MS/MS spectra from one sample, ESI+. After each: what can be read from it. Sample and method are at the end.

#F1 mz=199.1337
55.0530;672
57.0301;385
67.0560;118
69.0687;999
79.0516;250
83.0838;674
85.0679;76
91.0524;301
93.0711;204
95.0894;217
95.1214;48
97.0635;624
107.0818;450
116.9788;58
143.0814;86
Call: Best ion formula, uncertain: C11H19O3+. A better scan would help confirm this. Eluted at 1117 s.

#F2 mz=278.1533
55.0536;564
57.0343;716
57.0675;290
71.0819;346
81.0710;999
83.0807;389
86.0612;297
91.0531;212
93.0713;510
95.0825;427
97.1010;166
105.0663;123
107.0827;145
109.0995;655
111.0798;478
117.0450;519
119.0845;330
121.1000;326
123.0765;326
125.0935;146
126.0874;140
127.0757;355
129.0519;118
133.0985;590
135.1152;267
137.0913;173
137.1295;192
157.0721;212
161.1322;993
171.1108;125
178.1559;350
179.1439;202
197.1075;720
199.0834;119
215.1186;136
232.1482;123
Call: Low-mass fragments fit 161.1322 C12H17+, 127.0757 C7H11O2+, 119.0845 C9H11+, 97.1010 C7H13+, 57.0343 C3H5O+, 55.0536 C4H7+. No formula scored well. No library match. Eluted at 1329 s.

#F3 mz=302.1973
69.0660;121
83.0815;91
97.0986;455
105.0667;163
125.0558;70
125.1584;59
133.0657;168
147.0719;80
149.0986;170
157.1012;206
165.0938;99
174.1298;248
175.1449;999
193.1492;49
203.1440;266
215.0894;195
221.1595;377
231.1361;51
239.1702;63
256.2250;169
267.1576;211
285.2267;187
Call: Best ion formula, uncertain: C15H28NO5+. Some main peaks are unassigned, so the spectrum may be mixed. Eluted at 1116 s.

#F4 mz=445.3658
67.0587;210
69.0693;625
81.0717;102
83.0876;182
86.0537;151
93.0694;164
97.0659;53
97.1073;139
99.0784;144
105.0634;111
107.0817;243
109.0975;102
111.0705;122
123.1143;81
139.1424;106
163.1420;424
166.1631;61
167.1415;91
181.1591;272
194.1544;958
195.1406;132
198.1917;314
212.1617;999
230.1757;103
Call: Low-mass fragments fit 93.0694 C7H9+, 69.0693 C5H9+. No formula scored well. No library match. Eluted at 1082 s.

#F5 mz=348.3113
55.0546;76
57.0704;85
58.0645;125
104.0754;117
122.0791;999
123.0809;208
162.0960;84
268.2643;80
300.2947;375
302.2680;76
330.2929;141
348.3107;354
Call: Low-mass fragments fit 58.0645 C3H8N+, 57.0704 C4H9+, 55.0546 C4H7+. No formula scored well. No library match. Eluted at 1364 s.

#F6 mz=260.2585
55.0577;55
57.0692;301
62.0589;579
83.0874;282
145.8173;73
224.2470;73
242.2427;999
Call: Likely formula C15H33NO2 ([M+H]+, ion C15H34NO2+). Some main peaks are unassigned, so the spectrum may be mixed. Eluted at 1149 s.

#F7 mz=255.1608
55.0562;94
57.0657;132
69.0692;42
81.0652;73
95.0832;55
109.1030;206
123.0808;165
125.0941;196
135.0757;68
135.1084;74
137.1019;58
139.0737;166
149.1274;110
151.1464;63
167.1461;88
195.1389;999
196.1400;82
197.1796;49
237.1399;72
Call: Best ion formula, uncertain: C14H23O4+. A better scan would help confirm this. Eluted at 1323 s.

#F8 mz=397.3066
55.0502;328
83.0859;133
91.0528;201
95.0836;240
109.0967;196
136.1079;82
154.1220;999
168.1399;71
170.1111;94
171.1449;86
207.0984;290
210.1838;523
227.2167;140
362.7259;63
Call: Likely formula C22H40N2O4 ([M+H]+, ion C22H41N2O4+). Estimated probability 0.72. Eluted at 1306 s.
Annotated peaks: 83.0859 C6H11+; 154.1220 C9H16NO+; 210.1838 C13H24NO+ (loss of C9H17NO3)
Ranked candidates for C22H40N2O4 [M+H]+: NCC1(CC(=O)OCCCCOC(=O)CC2(CN)CCCCC2)CCCCC1, p=0.46; none of these, p=0.54

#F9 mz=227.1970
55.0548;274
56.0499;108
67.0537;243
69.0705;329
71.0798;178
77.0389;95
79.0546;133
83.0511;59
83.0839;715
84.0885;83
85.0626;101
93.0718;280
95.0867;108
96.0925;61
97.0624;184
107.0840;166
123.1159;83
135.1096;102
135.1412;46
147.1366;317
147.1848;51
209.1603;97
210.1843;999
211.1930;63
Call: Low-mass fragments fit 147.1366 C8H19O2+. No formula scored well. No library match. Eluted at 1293 s.

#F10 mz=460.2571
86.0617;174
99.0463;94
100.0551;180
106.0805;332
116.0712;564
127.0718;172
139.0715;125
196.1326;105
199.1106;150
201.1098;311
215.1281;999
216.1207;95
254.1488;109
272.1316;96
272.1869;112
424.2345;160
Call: Losses from the precursor: 2 H2O to 424.2345. Low-mass fragments fit 116.0712 C5H10NO2+. No formula scored well. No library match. Eluted at 1250 s.

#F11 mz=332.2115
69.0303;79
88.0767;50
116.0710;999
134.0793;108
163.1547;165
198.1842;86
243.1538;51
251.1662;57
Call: Low-mass fragments fit 163.1547 C6H19N4O+, 116.0710 C5H10NO2+. No formula scored well. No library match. Eluted at 1112 s.

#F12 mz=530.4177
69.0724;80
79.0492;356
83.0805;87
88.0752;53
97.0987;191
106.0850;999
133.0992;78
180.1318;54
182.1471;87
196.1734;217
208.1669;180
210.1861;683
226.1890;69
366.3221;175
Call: Low-mass fragments fit 106.0850 C4H12NO2+, 88.0752 C4H10NO+. No formula scored well. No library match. Eluted at 1291 s.

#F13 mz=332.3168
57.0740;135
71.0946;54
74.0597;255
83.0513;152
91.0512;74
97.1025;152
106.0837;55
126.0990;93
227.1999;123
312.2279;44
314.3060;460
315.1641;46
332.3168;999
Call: The ion is C19H42NO3+. Eluted at 1281 s.

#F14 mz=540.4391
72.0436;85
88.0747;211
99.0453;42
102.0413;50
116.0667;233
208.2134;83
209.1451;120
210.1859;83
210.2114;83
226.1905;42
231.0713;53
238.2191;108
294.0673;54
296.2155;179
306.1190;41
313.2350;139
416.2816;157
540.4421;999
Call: Low-mass fragments fit 88.0747 C4H10NO+, 72.0436 C3H6NO+. No formula scored well. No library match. Eluted at 1257 s.

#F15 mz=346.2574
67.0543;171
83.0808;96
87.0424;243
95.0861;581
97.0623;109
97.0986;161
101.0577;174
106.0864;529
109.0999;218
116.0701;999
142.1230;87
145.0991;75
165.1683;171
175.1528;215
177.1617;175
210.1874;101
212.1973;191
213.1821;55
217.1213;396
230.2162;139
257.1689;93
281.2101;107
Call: Low-mass fragments fit 142.1230 C8H16NO+, 116.0701 C5H10NO2+, 106.0864 C4H12NO2+, 95.0861 C7H11+, 67.0543 C5H7+. Tentative formulas, best first: C18H36NO5+, score 0.12. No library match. Eluted at 1232 s.

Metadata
Acquired on: 6530A Q-TOF LC/MS
Study design: Untargeted metabolomics of Vibrio cholerae grown as planktonic cells or biofilm and exposed to a sublethal dose of silver nanoparticles or left unexposed. The design has four groups (growth mode by AgNP exposure) to test whether the metabolic response depends on growth mode.
Run type: pooled QC
Title: Vibrio cholerae in planktonic and biofilm growth modes exposed to Ag nanoparticles
